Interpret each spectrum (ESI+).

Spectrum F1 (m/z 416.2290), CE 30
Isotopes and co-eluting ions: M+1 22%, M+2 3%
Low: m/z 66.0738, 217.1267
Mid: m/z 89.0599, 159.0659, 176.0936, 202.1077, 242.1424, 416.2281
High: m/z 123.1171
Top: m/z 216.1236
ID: Likely formula C20H33NO8 ([M+H]+, ion C20H34NO8+). Estimated probability 0.80. tR 228 s.
Peak formulas, by exact mass: m/z 89.0599 C4H9O2+; m/z 123.1171 C9H15+; m/z 159.0659 C7H11O4+; m/z 202.1077 C9H16NO4+; m/z 216.1236 C10H18NO4+; m/z 416.2281 C20H34NO8+ (precursor)
Possible structures for C20H33NO8 [M+H]+ (probability): COC(=O)CCC(=O)OCCN1C(C)(C)CC(OC(=O)CCC(=O)O)CC1(C)C (in silico): 0.13; not listed: 0.87

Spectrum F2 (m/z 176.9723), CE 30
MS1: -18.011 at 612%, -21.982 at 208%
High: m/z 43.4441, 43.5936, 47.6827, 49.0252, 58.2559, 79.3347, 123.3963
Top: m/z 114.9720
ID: Reads as inorganic or metal-containing ion. This scan alone may not settle the call. Estimated probability 0.78. tR 232 s.

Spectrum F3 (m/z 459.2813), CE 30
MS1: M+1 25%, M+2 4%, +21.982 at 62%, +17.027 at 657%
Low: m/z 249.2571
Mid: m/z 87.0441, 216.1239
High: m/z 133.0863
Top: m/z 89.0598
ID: [M+H]+ of C20H42O11; best candidate, uncertain: decaethylene glycol, OCCOCCOCCOCCOCCOCCOCCOCCOCCOCCO. Class: Organooxygen compounds. Estimated probability 0.59. tR 229 s.
Peak formulas, by exact mass: m/z 87.0441 C4H7O2+; m/z 89.0598 C4H9O2+; m/z 133.0863 C6H13O3+
Possible structures for C20H42O11 [M+H]+ (probability): decaethylene glycol, OCCOCCOCCOCCOCCOCCOCCOCCOCCOCCO: 0.59; not listed: 0.41

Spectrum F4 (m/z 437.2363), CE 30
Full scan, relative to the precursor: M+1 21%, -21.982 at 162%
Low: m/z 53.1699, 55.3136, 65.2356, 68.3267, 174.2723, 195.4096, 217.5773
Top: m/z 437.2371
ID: Composition C18H38NaO10+; not identified further. Another ion of the same compound would help confirm this. tR 225 s.

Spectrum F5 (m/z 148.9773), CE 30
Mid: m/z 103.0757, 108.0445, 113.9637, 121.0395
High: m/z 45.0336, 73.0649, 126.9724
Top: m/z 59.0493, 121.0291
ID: Probably not a sample metabolite as such: iron adduct ion, FeC3H6N2Na+. This scan alone may not settle the call. Estimated probability 0.94. The spectrum may be mixed. tR 234 s.

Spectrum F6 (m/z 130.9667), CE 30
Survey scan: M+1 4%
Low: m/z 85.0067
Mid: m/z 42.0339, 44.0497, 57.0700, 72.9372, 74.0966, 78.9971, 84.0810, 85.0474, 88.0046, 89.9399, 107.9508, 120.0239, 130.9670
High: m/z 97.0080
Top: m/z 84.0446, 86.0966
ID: Formula: undetermined. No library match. tR 226 s.

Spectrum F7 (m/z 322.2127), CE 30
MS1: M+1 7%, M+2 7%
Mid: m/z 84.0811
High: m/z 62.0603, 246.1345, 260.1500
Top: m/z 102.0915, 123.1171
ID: Fragments with one fitting formula: 123.1171 C9H15+, 102.0915 C5H12NO+, 84.0811 C5H10N+, 62.0603 C2H8NO+. Commonly read as 84.0811 (lysine or pipecolate immonium), though other structures fit. Formula: undetermined. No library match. tR 227 s.

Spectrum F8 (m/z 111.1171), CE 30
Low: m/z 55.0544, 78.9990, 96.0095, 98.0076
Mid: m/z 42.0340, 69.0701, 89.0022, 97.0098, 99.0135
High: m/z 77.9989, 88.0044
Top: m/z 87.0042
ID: Tentative composition C8H15+. Possibly formed in the source. Much of the strong signal is not assigned to this ion. The spectrum may be mixed. tR 231 s.

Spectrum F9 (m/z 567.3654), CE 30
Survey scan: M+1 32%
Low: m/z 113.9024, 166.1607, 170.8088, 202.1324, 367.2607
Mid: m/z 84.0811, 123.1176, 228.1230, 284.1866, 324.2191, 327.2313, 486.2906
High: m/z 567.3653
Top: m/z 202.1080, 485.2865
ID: Likely formula C30H50N2O8 ([M+H]+, ion C30H51N2O8+). Estimated probability 0.73. tR 226 s.
Peak formulas, by exact mass: m/z 84.0811 C5H10N+; m/z 123.1176 C9H15+; m/z 202.1080 C9H16NO4+; m/z 228.1230 C11H18NO4+; m/z 284.1866 C15H26NO4+; m/z 367.2607 C20H35N2O4+; m/z 485.2865 C24H41N2O8+ (loss of C6H10); m/z 567.3653 C30H51N2O8+ (precursor)

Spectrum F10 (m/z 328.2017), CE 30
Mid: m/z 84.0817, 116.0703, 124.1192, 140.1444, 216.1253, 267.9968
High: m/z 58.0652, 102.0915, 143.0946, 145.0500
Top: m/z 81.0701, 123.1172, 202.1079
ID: Fragments with one fitting formula: 123.1172 C9H15+, 102.0915 C5H12NO+, 81.0701 C6H9+, 58.0652 C3H8N+. Formula: undetermined. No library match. The spectrum may be mixed. tR 231 s.

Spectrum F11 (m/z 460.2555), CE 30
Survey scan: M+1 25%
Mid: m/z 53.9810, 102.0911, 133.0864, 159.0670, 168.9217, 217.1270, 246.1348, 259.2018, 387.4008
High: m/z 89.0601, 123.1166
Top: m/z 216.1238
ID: Tentative composition C22H38NO9+. This scan alone may not settle the call. Estimated probability 0.73. tR 231 s.
Peak formulas, by exact mass: m/z 89.0601 C4H9O2+; m/z 102.0911 C5H12NO+; m/z 123.1166 C9H15+; m/z 133.0864 C6H13O3+; m/z 216.1238 C10H18NO4+; m/z 246.1348 C11H20NO5+

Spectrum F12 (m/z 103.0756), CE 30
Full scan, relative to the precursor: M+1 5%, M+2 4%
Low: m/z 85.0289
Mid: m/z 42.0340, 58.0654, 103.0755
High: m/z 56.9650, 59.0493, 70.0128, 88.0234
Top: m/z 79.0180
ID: Tentative composition C5H11O2+. Possibly formed in the source. Much of the strong signal is not assigned to this ion. tR 235 s.

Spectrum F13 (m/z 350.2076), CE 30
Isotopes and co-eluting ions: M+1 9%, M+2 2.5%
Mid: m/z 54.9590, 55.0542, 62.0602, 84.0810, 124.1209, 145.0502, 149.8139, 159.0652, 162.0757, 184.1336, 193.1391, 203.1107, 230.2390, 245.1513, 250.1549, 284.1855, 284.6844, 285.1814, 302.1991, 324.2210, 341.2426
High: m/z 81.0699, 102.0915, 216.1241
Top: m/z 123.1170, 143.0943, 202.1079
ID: Fragments with one fitting formula: 159.0652 C7H11O4+, 145.0502 C6H9O4+, 123.1170 C9H15+, 102.0915 C5H12NO+, 84.0810 C5H10N+, 81.0699 C6H9+, 62.0602 C2H8NO+, 55.0542 C4H7+. Ranked ion formulas (unconfirmed): C18H28N3O4+, score 0.10. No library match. tR 226 s.

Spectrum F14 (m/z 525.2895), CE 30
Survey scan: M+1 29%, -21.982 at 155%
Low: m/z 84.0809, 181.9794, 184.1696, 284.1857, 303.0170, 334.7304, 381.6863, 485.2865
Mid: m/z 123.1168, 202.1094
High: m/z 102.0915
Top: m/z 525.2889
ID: Tentative composition C22H46NaO12+. Another ion of the same compound would help confirm this. tR 234 s.

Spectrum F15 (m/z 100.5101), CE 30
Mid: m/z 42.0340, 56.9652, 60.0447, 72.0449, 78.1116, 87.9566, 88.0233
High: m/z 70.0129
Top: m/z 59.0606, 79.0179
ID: Formula: undetermined. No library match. tR 227 s.

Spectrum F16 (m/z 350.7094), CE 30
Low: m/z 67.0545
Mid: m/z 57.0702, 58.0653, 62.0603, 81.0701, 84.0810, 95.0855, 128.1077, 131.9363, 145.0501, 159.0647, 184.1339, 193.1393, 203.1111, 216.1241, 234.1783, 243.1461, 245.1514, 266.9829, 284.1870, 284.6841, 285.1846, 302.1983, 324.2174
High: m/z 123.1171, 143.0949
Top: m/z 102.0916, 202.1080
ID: Fragments with one fitting formula: 145.0501 C6H9O4+, 128.1077 C7H14NO+, 123.1171 C9H15+, 102.0916 C5H12NO+, 95.0855 C7H11+, 84.0810 C5H10N+, 81.0701 C6H9+, 62.0603 C2H8NO+, 58.0653 C3H8N+, 57.0702 C4H9+. Commonly read as 84.0810 (lysine or pipecolate immonium), though other structures fit. Formula: undetermined. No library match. The spectrum may be mixed. tR 227 s.

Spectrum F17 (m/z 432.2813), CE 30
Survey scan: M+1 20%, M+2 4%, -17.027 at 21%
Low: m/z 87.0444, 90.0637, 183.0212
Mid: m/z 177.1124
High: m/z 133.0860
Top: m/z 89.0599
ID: [M+NH4]+ of C18H38O10, probably Nonaethylene glycol, OCCOCCOCCOCCOCCOCCOCCOCCOCCO. Class: Organooxygen compounds. Estimated probability 0.87. tR 223 s.
Peak formulas, by exact mass: m/z 87.0444 C4H7O2+; m/z 89.0599 C4H9O2+ (piece *CCOCCO); m/z 133.0860 C6H13O3+ (piece *CCOCCOCCO); m/z 177.1124 C8H17O4+ (piece *CCOCCOCCOCCO)
Possible structures for C18H38O10 [M+NH4]+ (probability): Nonaethylene glycol, OCCOCCOCCOCCOCCOCCOCCOCCOCCO: 0.87; not listed: 0.13

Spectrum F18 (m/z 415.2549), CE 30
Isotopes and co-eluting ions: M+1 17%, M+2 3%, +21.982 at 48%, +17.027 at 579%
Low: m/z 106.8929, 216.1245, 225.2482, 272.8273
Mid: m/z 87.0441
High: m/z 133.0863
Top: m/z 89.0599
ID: [M+H]+ of C18H38O10, probably Nonaethylene glycol, OCCOCCOCCOCCOCCOCCOCCOCCOCCO. Class: Organooxygen compounds. Estimated probability 0.90. tR 224 s.
Peak formulas, by exact mass: m/z 87.0441 C4H7O2+; m/z 89.0599 C4H9O2+ (piece *CCOCCO); m/z 133.0863 C6H13O3+ (piece *CCOCCOCCO)
Possible structures for C18H38O10 [M+H]+ (probability): Nonaethylene glycol, OCCOCCOCCOCCOCCOCCOCCOCCOCCO: 0.90; not listed: 0.10

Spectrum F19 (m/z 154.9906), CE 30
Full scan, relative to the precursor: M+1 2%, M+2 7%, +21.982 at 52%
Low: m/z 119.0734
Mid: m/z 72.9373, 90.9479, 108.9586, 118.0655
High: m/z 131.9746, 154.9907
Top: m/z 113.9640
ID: Reads as inorganic or metal-containing ion. Estimated probability 0.80. tR 229 s.

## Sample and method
Instrument: Thermo Orbitrap Exploris 120
Run details: group: thermophile; material: sterilized milk culture; strain: isolate DR1; method: positive ion mode; treatment: thermophilic isolate inoculated, 55 C for 48 hours; chromatography: Reversed phase; ACQUITY UPLC HSS T3 (150 x 2.1mm,1.8um)
Title: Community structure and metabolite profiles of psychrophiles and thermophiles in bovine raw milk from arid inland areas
